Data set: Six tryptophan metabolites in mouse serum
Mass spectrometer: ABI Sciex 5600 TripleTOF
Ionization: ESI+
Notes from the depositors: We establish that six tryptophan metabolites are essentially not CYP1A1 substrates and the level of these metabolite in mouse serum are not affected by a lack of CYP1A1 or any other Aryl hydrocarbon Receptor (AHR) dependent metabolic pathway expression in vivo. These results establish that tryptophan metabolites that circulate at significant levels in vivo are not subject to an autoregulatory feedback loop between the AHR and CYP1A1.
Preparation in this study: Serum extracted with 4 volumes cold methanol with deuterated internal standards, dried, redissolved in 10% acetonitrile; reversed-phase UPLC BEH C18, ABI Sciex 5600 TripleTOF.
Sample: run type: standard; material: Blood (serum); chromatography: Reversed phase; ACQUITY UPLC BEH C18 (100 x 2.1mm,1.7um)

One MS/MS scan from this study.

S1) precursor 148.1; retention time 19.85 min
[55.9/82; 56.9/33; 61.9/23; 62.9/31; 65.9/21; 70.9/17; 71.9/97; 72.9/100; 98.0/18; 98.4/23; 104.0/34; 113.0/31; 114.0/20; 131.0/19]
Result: Reads as inorganic or metal-containing ion. A better scan would help confirm this. Confidence 0.78.
